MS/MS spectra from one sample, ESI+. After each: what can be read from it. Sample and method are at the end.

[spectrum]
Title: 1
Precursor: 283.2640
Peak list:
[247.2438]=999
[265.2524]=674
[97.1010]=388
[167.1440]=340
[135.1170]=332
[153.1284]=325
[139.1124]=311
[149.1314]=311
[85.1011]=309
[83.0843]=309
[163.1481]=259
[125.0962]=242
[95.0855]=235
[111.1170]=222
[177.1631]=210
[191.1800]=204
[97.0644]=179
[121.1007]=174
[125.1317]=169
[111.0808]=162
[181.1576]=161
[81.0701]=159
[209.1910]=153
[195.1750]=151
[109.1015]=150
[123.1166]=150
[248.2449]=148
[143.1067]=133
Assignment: The ion is C18H35O2+. Possibly formed in the source. Confidence 1.00. Eluted at 326 s.
Peaks:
m/z 81.0701 C6H9+
m/z 85.1011 C6H13+
m/z 95.0855 C7H11+
m/z 97.0644 C6H9O+
m/z 97.1010 C7H13+
m/z 109.1015 C8H13+
m/z 111.0808 C7H11O+
m/z 111.1170 C8H15+
m/z 121.1007 C9H13+
m/z 123.1166 C9H15+
m/z 125.0962 C8H13O+
m/z 125.1317 C9H17+
m/z 135.1170 C10H15+
m/z 139.1124 C9H15O+
m/z 143.1067 C8H15O2+
m/z 149.1314 C11H17+
m/z 167.1440 C11H19O+
m/z 181.1576 C12H21O+
m/z 195.1750 C13H23O+ (C5H12O lost)
m/z 209.1910 C14H25O+ (C4H10O lost)
m/z 265.2524 C18H33O+ (H2O lost)

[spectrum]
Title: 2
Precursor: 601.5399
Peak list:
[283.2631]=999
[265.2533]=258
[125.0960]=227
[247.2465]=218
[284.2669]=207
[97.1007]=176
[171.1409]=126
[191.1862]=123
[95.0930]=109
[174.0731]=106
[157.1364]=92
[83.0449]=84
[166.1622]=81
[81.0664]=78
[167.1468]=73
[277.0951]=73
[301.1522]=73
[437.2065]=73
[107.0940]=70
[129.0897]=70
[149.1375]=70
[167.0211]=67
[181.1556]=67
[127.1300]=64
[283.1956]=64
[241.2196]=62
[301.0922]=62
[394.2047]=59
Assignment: Best ion formula, uncertain: C36H73O6+. Confidence 0.83. Eluted at 327 s.
Peaks:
m/z 97.1007 C7H13+
m/z 125.0960 C8H13O+
m/z 265.2533 C18H33O+
m/z 283.2631 C18H35O2+

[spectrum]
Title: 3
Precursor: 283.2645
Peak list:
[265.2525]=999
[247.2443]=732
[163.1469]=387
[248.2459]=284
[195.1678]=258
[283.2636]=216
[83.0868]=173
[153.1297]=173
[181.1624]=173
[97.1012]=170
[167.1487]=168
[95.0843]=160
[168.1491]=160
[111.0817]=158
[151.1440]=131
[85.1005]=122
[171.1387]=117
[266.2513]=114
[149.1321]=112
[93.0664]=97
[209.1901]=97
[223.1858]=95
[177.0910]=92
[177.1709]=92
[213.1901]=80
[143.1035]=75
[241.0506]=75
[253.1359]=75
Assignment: The ion is C18H35O2+. Possibly formed in the source. Eluted at 328 s.

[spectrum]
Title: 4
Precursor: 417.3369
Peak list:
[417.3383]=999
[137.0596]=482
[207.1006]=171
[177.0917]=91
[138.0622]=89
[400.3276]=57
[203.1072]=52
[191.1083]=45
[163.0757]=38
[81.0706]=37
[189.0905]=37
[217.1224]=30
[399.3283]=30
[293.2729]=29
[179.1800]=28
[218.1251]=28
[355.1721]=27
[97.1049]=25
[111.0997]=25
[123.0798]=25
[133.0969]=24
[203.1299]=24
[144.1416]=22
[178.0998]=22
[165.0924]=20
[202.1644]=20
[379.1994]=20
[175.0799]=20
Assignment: Best ion formula, uncertain: C27H45O3+. Confidence 0.88. Eluted at 329 s.
Peaks:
m/z 81.0706 C6H9+
m/z 123.0798 C8H11O+
m/z 137.0596 C8H9O2+
m/z 163.0757 C10H11O2+
m/z 177.0917 C11H13O2+
m/z 179.1800 C13H23+
m/z 189.0905 C12H13O2+
m/z 203.1072 C13H15O2+
m/z 207.1006 C12H15O3+
m/z 217.1224 C14H17O2+
m/z 417.3383 C27H45O3+ (precursor)

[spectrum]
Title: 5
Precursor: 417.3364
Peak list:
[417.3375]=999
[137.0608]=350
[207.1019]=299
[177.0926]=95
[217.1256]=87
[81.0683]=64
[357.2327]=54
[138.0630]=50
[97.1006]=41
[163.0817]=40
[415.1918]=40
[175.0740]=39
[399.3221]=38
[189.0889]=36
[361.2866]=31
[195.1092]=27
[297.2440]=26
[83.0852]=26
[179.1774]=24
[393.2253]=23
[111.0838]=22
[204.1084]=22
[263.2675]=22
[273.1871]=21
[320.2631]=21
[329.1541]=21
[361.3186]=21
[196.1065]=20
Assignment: The ion is C27H45O3+. A better scan would help confirm this. Eluted at 330 s.

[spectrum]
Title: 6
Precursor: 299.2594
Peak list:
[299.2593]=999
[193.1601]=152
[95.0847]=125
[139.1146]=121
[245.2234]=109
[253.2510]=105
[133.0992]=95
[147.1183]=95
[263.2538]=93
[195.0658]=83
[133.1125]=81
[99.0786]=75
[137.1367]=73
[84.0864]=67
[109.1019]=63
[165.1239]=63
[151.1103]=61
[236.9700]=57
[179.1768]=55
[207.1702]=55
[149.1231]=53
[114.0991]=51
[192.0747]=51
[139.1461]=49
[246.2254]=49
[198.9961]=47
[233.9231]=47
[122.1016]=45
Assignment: Best ion formula, uncertain: C18H35O3+. Eluted at 332 s.

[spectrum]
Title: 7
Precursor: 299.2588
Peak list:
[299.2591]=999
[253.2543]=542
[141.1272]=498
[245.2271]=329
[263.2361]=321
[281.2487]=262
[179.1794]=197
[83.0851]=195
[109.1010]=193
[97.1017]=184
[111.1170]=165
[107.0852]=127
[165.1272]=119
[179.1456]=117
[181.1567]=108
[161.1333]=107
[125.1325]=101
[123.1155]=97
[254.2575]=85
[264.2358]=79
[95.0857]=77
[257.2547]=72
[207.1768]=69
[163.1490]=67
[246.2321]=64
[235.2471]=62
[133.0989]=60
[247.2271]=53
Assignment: C18H35O3+; most likely C18H34O3 as [M+H]+. No structure assigned. Confidence 0.87. Eluted at 338 s.
Possible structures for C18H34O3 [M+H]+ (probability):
26% 10-Oxooctadecanoic acid, CCCCCCCCC(=O)CCCCCCCCC(=O)O
5% FA 18:1+1O, CCCCCCCCC1OC1CCCCCCCC(=O)O
69% none of these
Peaks:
m/z 83.0851 C6H11+
m/z 95.0857 C7H11+
m/z 97.1017 C7H13+
m/z 107.0852 C8H11+
m/z 109.1010 C8H13+
m/z 111.1170 C8H15+
m/z 125.1325 C9H17+
m/z 141.1272 C9H17O+
m/z 161.1333 C12H17+
m/z 163.1490 C12H19+
m/z 179.1794 C13H23+
m/z 245.2271 C18H29+ (3 H2O lost)
m/z 247.2271 C14H31O3+ (C4H4 lost)
m/z 263.2361 C18H31O+ (2 H2O lost)
m/z 281.2487 C18H33O2+ (H2O lost)
m/z 299.2591 C18H35O3+ (precursor)

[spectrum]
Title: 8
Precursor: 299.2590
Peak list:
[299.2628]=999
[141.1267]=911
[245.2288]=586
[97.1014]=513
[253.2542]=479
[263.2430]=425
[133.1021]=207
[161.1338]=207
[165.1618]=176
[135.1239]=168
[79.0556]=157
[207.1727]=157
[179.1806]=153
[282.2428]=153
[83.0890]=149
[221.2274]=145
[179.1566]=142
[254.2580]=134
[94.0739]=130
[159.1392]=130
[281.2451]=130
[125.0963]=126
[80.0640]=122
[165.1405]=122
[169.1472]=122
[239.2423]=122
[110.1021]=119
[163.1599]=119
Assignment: Losses from the precursor: CH2O2 to 253.2542. Small ions: 97.1014 C7H13+. No confident formula. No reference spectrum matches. Eluted at 340 s.

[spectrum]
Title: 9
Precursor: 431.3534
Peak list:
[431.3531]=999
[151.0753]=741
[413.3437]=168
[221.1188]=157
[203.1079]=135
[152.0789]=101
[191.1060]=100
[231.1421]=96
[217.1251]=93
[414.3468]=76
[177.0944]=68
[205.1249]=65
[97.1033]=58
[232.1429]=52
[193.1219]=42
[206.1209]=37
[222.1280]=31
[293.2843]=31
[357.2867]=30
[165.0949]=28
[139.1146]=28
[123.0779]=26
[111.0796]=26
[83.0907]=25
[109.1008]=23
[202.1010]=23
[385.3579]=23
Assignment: Best ion formula, uncertain: C28H47O3+. A better scan would help confirm this. Confidence 0.83. Eluted at 348 s.
Peaks:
m/z 151.0753 C9H11O2+
m/z 191.1060 C12H15O2+
m/z 193.1219 C12H17O2+
m/z 203.1079 C13H15O2+
m/z 293.2843 C20H37O+
m/z 413.3437 C28H45O2+ (H2O lost)
m/z 431.3531 C28H47O3+ (precursor)

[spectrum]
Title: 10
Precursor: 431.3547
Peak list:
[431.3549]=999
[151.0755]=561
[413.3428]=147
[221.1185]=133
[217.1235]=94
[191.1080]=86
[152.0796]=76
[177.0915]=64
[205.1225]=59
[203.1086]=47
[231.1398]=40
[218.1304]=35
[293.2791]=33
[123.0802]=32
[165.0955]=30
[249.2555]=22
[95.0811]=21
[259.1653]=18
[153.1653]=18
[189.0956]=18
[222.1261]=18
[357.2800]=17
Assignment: C28H47O3+; most likely C28H46O3 as [M+H]+. No structure assigned. Class: Prenol lipids. Confidence 0.82. Eluted at 349 s.
Possible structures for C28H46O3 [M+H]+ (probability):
8% Cc1c(O)cc2c(c1C)OC(C)(C(=O)CCC(C)CCCC(C)CCCC(C)C)CC2 (in silico)
4% Cc1c(O)cc2c(c1C)OC(C)(CCCC(C)CCCC(C)CCCC(C)C)CC2=O
88% none of these
Peaks:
m/z 123.0802 C8H11O+
m/z 151.0755 C9H11O2+
m/z 177.0915 C11H13O2+
m/z 205.1225 C13H17O2+
m/z 217.1235 C14H17O2+
m/z 221.1185 C13H17O3+
m/z 413.3428 C28H45O2+ (H2O lost)
m/z 431.3549 C28H47O3+ (precursor)

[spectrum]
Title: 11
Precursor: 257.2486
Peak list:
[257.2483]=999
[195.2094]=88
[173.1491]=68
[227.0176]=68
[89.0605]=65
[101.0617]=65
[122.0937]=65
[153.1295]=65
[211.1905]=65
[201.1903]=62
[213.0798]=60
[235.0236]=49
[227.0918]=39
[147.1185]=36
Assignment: Best ion formula, uncertain: C16H33O2+. A better scan would help confirm this. Eluted at 410 s.

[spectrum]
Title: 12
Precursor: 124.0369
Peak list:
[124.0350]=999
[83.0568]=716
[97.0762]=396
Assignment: Best ion formula, uncertain: C4H7NNaO2+. A better scan would help confirm this. Eluted at 419 s.

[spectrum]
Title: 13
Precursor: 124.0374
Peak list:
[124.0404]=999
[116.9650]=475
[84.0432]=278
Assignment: Best ion formula, uncertain: C6H6NO2+. Eluted at 421 s.

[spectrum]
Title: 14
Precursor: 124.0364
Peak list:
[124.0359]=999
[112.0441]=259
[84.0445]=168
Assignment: Best ion formula, uncertain: C4H7NNaO2+. A better scan would help confirm this. Eluted at 423 s.

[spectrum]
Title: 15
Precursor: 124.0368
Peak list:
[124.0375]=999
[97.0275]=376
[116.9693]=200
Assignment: Best ion formula, uncertain: C4H7NNaO2+. A better scan would help confirm this. Eluted at 437 s.
